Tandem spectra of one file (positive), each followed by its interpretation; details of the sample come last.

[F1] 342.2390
> 60 %: 70.0652 [C4H8N+],230.1583
25–60 %: 229.1549 [C11H21N2O3+]
5–25 %: 71.0685,86.0965 [C5H12N+],87.0999,183.1494 [C10H19N2O+],184.1528,211.1444 [C11H19N2O2+],212.1478
Ion formula C17H32N3O4+; adduct and structure open. Estimated probability 1.00. RT 309 s.

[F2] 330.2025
> 60 %: 128.1068 [C7H14NO+]
5–25 %: 69.0697 [C5H9+],70.0650 [C4H8N+],72.0442 [C3H6NO+],72.0806 [C4H10N+],86.0963 [C5H12N+],100.1119 [C6H14N+],118.0861 [C5H12NO2+],139.1229 [C8H15N2+],167.1177 [C9H15N2O+],185.1284 [C9H17N2O2+],195.1127 [C10H15N2O2+],213.1231 [C10H17N2O3+],217.1182 [C9H17N2O4+]
C15H28N3O5+; most likely C15H27N3O5 as [M+H]+. No structure assigned. Estimated probability 0.85. RT 310 s.

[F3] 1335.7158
> 60 %: 440.2510,668.3618
25–60 %: 229.1550 [C11H21N2O3+]
5–25 %: 212.1033 [C9H14N3O3+],440.2163
≤ 5 %: 167.0817 [C8H11N2O2+],184.1083,195.0768,651.3339
Best ion formula, uncertain: C60H99N14O20+. Estimated probability 0.65. RT 310 s.

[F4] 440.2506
> 60 %: 70.0650 [C4H8N+],229.1545 [C11H21N2O3+]
25–60 %: 212.1029 [C9H14N3O3+],440.2504 [precursor]
5–25 %: 125.0708 [C6H9N2O+],167.0813 [C8H11N2O2+],184.1080 [C8H14N3O2+],195.0763 [C9H11N2O3+],244.1290 [C10H18N3O4+],309.1443 [C15H21N2O5+],343.1976 [C15H27N4O5+]
≤ 5 %: 86.0964,377.2183,423.2242
C20H34N5O6+; most likely C20H33N5O6 as [M+H]+. No structure assigned. This scan alone may not settle the call. Estimated probability 0.92. RT 311 s.

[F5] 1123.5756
> 60 %: 229.1549 [C11H21N2O3+],562.2907
5–25 %: 185.0923,316.1330,360.1955
Best ion formula, uncertain: C48H87N10O16S2+. Estimated probability 0.72. RT 312 s.

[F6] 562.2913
> 60 %: 229.1546 [C11H21N2O3+]
25–60 %: 230.1580
5–25 %: 104.0528 [C4H10NS+],106.0485,130.0862 [C6H12NO2+],185.0921 [C8H13N2O3+],231.1600 [C13H19N4+],362.1934
≤ 5 %: 203.1024 [C8H15N2O4+],318.1294 [C12H20N3O7+],361.1984
C24H44N5O8S+; most likely C24H43N5O8S as [M+H]+. No structure assigned. Estimated probability 0.89. RT 313 s.

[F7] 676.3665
> 60 %: 676.3661 [precursor]
25–60 %: 136.0756 [C8H10NO+],155.0814 [C7H11N2O2+],268.1654 [C13H22N3O3+],385.2449 [C18H33N4O5+]
5–25 %: 127.0864 [C6H11N2O+],181.0971 [C9H13N2O2+],183.1491 [C10H19N2O+],211.1439 [C11H19N2O2+],240.1706 [C12H22N3O2+],292.1290 [C14H18N3O4+],328.2231 [C16H30N3O4+],351.2027 [C17H27N4O4+],559.2874 [C27H39N6O7+]
C32H50N7O9+; most likely C32H49N7O9 as [M+H]+. No structure assigned. Estimated probability 0.90. RT 313 s.

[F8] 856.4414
> 60 %: 541.2979,856.4407 [precursor]
25–60 %: 212.1029 [C9H14N3O3+],330.2023 [C15H28N3O5+]
5–25 %: 167.0814 [C8H11N2O2+],183.1491 [C10H19N2O+],184.1080 [C8H14N3O2+],195.0761 [C9H11N2O3+],211.1439 [C11H19N2O2+],309.1557 [C14H21N4O4+],422.2402,527.2460 [C22H35N6O9+],624.2988,737.3824 [C33H53N8O11+]
C37H62N9O14+; most likely C37H61N9O14 as [M+H]+. No structure assigned. Estimated probability 0.82. RT 318 s.

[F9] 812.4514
> 60 %: 528.3038
25–60 %: 312.1923,596.3413
5–25 %: 158.0925 [C6H12N3O2+],183.1494 [C10H19N2O+],186.0875 [C7H12N3O3+],211.1443 [C11H19N2O2+],217.1185,285.1562,294.1817 [C15H24N3O3+],318.1664,812.4526 [precursor]
≤ 5 %: 226.1188 [C10H16N3O3+],495.2931 [C23H39N6O6+]
C36H62N9O12+; most likely C36H61N9O12 as [M+H]+. No structure assigned. Estimated probability 0.78. RT 318 s.

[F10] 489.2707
> 60 %: 489.2714 [precursor]
25–60 %: 70.0651 [C4H8N+],136.0759 [C8H10NO+],211.1444 [C11H19N2O2+],279.1343 [C14H19N2O4+],374.2082
5–25 %: 86.0965 [C5H12N+],116.0707 [C5H10NO2+],183.1494 [C10H19N2O+],233.1288 [C13H17N2O2+],261.1237 [C14H17N2O3+],376.1875
≤ 5 %: 98.0601 [C5H8NO+],229.1550 [C11H21N2O3+]
[M+H]+ of C25H36N4O6; a weak lead is CC(C)CC(N)C(=O)N1CCCC1C(=O)NC(Cc1ccc(O)cc1)C(=O)N1CCCC1C(=O)O or something close to it. Estimated probability 0.67. RT 319 s.
Candidates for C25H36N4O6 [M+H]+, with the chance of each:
CC(C)CC(N)C(=O)N1CCCC1C(=O)NC(Cc1ccc(O)cc1)C(=O)N1CCCC1C(=O)O 67%
CCC(C)C(N)C(=O)N1CCCC1C(=O)NC(Cc1ccc(O)cc1)C(=O)N1CCCC1C(=O)O (in silico) 4%
none of these 29%

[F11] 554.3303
> 60 %: 124.0870 [C6H10N3+],554.3303 [precursor]
25–60 %: 209.1035 [C9H13N4O2+],322.1877 [C15H24N5O3+]
5–25 %: 152.0820 [C7H10N3O+],181.1085 [C8H13N4O+],294.1928 [C14H24N5O2+],304.1771 [C15H22N5O2+],326.2077 [C16H28N3O4+],435.2719 [C21H35N6O4+],536.3197 [C25H42N7O6+]
≤ 5 %: 136.0870 [C7H10N3+],229.1548 [C11H21N2O3+],276.1822 [C14H22N5O+]
C25H44N7O7+; most likely C25H43N7O7 as [M+H]+. No structure assigned. Likely class: Polypeptides. Estimated probability 0.76. RT 322 s.

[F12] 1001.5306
> 60 %: 1001.5312 [precursor]
25–60 %: 581.3668,730.3775,787.3992
5–25 %: 136.0759 [C8H10NO+],169.1338 [C9H17N2O+],181.0975 [C9H13N2O2+],197.1288 [C10H17N2O2+],215.1393 [C10H19N2O3+],292.1296,310.2130 [C16H28N3O3+],421.1725,617.2938,710.4094
[M+H]+ of C47H72N10O14; a weak lead is CC(C)CC(NC(=O)C(NC(=O)C1CCCN1C(=O)C(CCC(=O)O)NC(=O)C(CCC(N)=O)NC(=O)C(N)Cc1ccc(O)cc1)C(C)C)C(=O)NCC(=O)N1CCCC1C(=O)NC(C(=O)O)C(C)C or something close to it. Estimated probability 0.51. RT 322 s.
Candidates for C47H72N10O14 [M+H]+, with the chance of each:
CC(C)CC(NC(=O)C(NC(=O)C1CCCN1C(=O)C(CCC(=O)O)NC(=O)C(CCC(N)=O)NC(=O)C(N)Cc1ccc(O)cc1)C(C)C)C(=O)NCC(=O)N1CCCC1C(=O)NC(C(=O)O)C(C)C 37%
none of these 63%

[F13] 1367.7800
> 60 %: 230.1139,684.3936
25–60 %: 243.1343,455.2873
5–25 %: 215.1393 [C10H19N2O3+],329.1826,356.2187,427.2922
≤ 5 %: 213.0873
C62H107N14O20+; most likely C31H53N7O10 as [2M+H]+. No structure assigned. Another ion of the same compound would help confirm this. Estimated probability 0.73. RT 323 s.

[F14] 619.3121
> 60 %: 286.1764 [C13H24N3O4+]
5–25 %: 104.0529 [C4H10NS+],183.1495 [C10H19N2O+],185.0923 [C8H13N2O3+],189.1236 [C8H17N2O3+],211.1444 [C11H19N2O2+],316.1330,417.2169 [C18H33N4O5S+],619.3124 [precursor]
≤ 5 %: 86.0965,130.0864 [C6H12NO2+],203.1029,342.1852,544.2795 [C24H42N5O7S+]
C26H47N6O9S+; most likely C26H46N6O9S as [M+H]+. No structure assigned. Likely class: Polypeptides. Estimated probability 0.89. RT 325 s.

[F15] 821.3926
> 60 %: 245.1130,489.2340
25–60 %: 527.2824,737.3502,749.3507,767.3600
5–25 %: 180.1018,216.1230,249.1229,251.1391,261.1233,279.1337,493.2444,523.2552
Precursor loses 3 H2O to 767.3600. RT 326 s.

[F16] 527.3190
> 60 %: 329.1822 [C14H25N4O5+]
25–60 %: 155.0816 [C7H11N2O2+]
5–25 %: 72.0808 [C4H10N+],127.0867 [C6H11N2O+],175.1079 [C7H15N2O3+],254.1501 [C12H20N3O3+]
≤ 5 %: 129.1023 [C6H13N2O+],226.1551 [C11H20N3O2+],232.1294,452.2870 [C22H38N5O5+]
C24H43N6O7+; most likely C24H42N6O7 as [M+H]+. No structure assigned. Estimated probability 0.74. RT 326 s.

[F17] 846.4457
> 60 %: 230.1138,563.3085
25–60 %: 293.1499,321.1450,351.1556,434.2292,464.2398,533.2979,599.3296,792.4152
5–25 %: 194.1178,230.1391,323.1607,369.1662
Precursor loses 3 H2O to 792.4152. RT 328 s.

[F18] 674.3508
> 60 %: 674.3502 [precursor]
25–60 %: 527.2821 [C23H39N6O8+]
5–25 %: 120.0806 [C8H10N+],217.1334 [C13H17N2O+],226.1184 [C10H16N3O3+],245.1283 [C14H17N2O2+],430.2295 [C18H32N5O7+]
≤ 5 %: 115.0864 [C5H11N2O+],126.0548 [C6H8NO2+],198.1236 [C9H16N3O2+],313.1502 [C13H21N4O5+],323.1713 [C15H23N4O4+],470.2391,557.2712 [C27H37N6O7+]
[M+H]+ of C32H47N7O9; probably CC(C)C(NC(=O)C(CO)NC(=O)C(CCC(N)=O)NC(=O)C1CCCN1C(=O)C1CCCN1C(=O)C(N)Cc1ccccc1)C(=O)O or a near isomer. Estimated probability 0.74. RT 329 s.
Candidates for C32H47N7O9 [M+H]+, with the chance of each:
CC(C)C(NC(=O)C(CO)NC(=O)C(CCC(N)=O)NC(=O)C1CCCN1C(=O)C1CCCN1C(=O)C(N)Cc1ccccc1)C(=O)O 74%
none of these 26%

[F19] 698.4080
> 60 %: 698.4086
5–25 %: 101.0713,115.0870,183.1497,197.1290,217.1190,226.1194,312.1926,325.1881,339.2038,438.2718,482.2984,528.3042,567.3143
Low-mass fragments fit 115.0870 C5H11N2O+, 101.0713 C4H9N2O+. RT 332 s.

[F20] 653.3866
> 60 %: 245.1135
25–60 %: 441.2355 [C22H35NO8+•]
5–25 %: 86.0963 [C5H12N+],169.1336 [C9H17N2O+],185.1650 [C10H21N2O+],197.1287 [C10H17N2O2+],213.1600 [C11H21N2O2+],310.2131 [C16H28N3O3+],381.2867 [C20H37N4O3+],409.2820 [C23H39NO5+•],653.3872 [precursor]
[M+H]+ of C31H52N6O9; a weak lead is CC(C)CC(NC(=O)C(N)C(C)C)C(=O)N1CCCC1C(=O)NC(C(=O)N1CCCC1C(=O)NC(CCC(=O)O)C(=O)O)C(C)C or something close to it. Estimated probability 0.55. RT 332 s.
Candidates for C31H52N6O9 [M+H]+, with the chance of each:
CC(C)CC(NC(=O)C(N)C(C)C)C(=O)N1CCCC1C(=O)NC(C(=O)N1CCCC1C(=O)NC(CCC(=O)O)C(=O)O)C(C)C 55%
none of these 45%

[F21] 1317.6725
> 60 %: 245.1137,659.3405
25–60 %: 489.2352
5–25 %: 217.1339 [C13H17N2O+],268.1661 [C13H22N3O3+],415.2346
≤ 5 %: 387.2401
Ion formula C64H93N12O18+; adduct and structure open. Estimated probability 0.93. RT 333 s.

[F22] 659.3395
> 60 %: 245.1137,490.2383 [C19H34N6O9+•]
25–60 %: 246.1169
5–25 %: 217.1339 [C13H17N2O+],218.1373,246.1320,268.1661 [C13H22N3O3+],388.2431 [C18H34N3O6+],415.2349,416.2379,489.2353
≤ 5 %: 120.0810 [C8H10N+],387.2396 [C21H31N4O3+],561.2752
[M+H]+ of C32H46N6O9; probably CC(NC(=O)C(N)C(C)C)C(=O)N1CCCC1C(=O)NC(Cc1ccccc1)C(=O)N1CCCC1C(=O)NC(CCC(=O)O)C(=O)O or a near isomer. Estimated probability 0.78. RT 334 s.
Candidates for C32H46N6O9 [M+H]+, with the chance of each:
CC(NC(=O)C(N)C(C)C)C(=O)N1CCCC1C(=O)NC(Cc1ccccc1)C(=O)N1CCCC1C(=O)NC(CCC(=O)O)C(=O)O 78%
none of these 22%

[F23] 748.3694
> 60 %: 748.3711 [precursor]
25–60 %: 244.1660 [C11H22N3O3+]
5–25 %: 84.0808 [C5H10N+],129.1024 [C6H13N2O+],147.1131 [C6H15N2O2+],167.0818 [C8H11N2O2+],185.0924 [C8H13N2O3+],217.1339 [C13H17N2O+],226.1554 [C11H20N3O2+],233.0959,245.1289 [C14H17N2O2+],261.0908,488.2878,730.3607 [C35H52N7O8S+]
[M+H]+ of C35H53N7O9S; probably CSCCC(NC(=O)C(N)CCC(=O)O)C(=O)N1CCCC1C(=O)NC(Cc1ccccc1)C(=O)N1CCCC1C(=O)NC(CCCCN)C(=O)O or a near isomer. Estimated probability 0.78. RT 334 s.
Candidates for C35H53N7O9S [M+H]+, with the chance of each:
CSCCC(NC(=O)C(N)CCC(=O)O)C(=O)N1CCCC1C(=O)NC(Cc1ccccc1)C(=O)N1CCCC1C(=O)NC(CCCCN)C(=O)O 78%
none of these 22%

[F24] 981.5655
> 60 %: 229.1550 [C11H21N2O3+]
5–25 %: 136.0757 [C8H10NO+],491.2881 [C26H35N8O2+]
≤ 5 %: 235.1444 [C13H19N2O2+]
C50H77N8O12+; most likely C25H38N4O6 as [2M+H]+. No structure assigned. Another ion of the same compound would help confirm this. Estimated probability 0.87. RT 334 s.

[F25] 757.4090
> 60 %: 302.1715,456.2461
25–60 %: 757.4055 [precursor]
5–25 %: 86.0601 [C4H8NO+],143.0817 [C6H11N2O2+],171.0767 [C7H11N2O3+],187.0715,227.1395 [C11H19N2O3+],255.1342,286.1404,343.1617,357.1775,428.2512,438.2357
Best ion formula, uncertain: C33H57N8O12+. Estimated probability 0.77. RT 337 s.

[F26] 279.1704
> 60 %: 86.0963 [C5H12N+],120.0808 [C8H10N+]
5–25 %: 103.0542 [C8H7+],166.0864 [C9H12NO2+]
≤ 5 %: 279.1710 [precursor]
[M+H]+ of C15H22N2O3; a weak lead is H-Leu-Phe-OH, CC(C)CC(N)C(=O)NC(Cc1ccccc1)C(=O)O or something close to it. Estimated probability 0.53. RT 338 s.
Candidates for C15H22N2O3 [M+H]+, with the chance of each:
H-Leu-Phe-OH, CC(C)CC(N)C(=O)NC(Cc1ccccc1)C(=O)O 53%
H-Ile-Phe, CCC(C)C(N)C(=O)NC(Cc1ccccc1)C(=O)O 6%
none of these 41%

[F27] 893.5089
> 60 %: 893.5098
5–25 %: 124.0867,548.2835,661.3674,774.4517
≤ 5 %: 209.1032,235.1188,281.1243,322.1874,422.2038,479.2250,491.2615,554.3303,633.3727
Low-mass fragments fit 124.0867 C6H10N3+. RT 338 s.

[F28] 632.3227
> 60 %: 129.1021 [C6H13N2O+],302.1497
25–60 %: 84.0806 [C5H10N+],303.1530 [C17H23N2OS+]
5–25 %: 85.0839,110.0711 [C5H8N3+],127.0864 [C6H11N2O+],130.1055,188.0704,205.0971 [C11H13N2O2+],314.1712,331.1797,332.1823,431.2476 [C23H35N4O2S+]
[M+H]+ of C30H45N7O6S; a weak lead is CSCCC(NC(=O)C(C)N)C(=O)NC(CCCCN)C(=O)N1CCCC1C(=O)NC(Cc1c[nH]c2ccccc12)C(=O)O or something close to it. Estimated probability 0.67. RT 339 s.
Candidates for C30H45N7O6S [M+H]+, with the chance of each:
CSCCC(NC(=O)C(C)N)C(=O)NC(CCCCN)C(=O)N1CCCC1C(=O)NC(Cc1c[nH]c2ccccc12)C(=O)O 67%
none of these 33%

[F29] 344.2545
> 60 %: 86.0964 [C5H12N+]
25–60 %: 185.1650 [C10H21N2O+],199.1806 [C11H23N2O+]
5–25 %: 72.0807 [C4H10N+],213.1599 [C11H21N2O2+],227.1755 [C12H23N2O2+],231.1704 [C11H23N2O3+]
[M+H]+ of C17H33N3O4; a weak lead is Val-Leu-Ile, CCC(C)C(NC(=O)C(CC(C)C)NC(=O)C(N)C(C)C)C(=O)O or something close to it. Likely class: Polypeptides. Estimated probability 0.51. RT 340 s.

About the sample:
Mass spectrometer: Orbitrap Fusion Lumos
Preparation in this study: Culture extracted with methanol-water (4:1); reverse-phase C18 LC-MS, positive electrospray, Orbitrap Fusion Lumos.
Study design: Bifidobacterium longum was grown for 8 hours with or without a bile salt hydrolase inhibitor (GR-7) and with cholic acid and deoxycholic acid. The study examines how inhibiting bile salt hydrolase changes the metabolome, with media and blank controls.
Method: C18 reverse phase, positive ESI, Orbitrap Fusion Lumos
Run type: pooled QC
Study: Bile salt hydrolase Inhibitor (GR-7) and Cholic acid (CA)/Deoxycholic Acid (DCA) treated Bifidobacterium Samples
Keywords: Bifidobacterium, Bile Acids, GR-7
MassIVE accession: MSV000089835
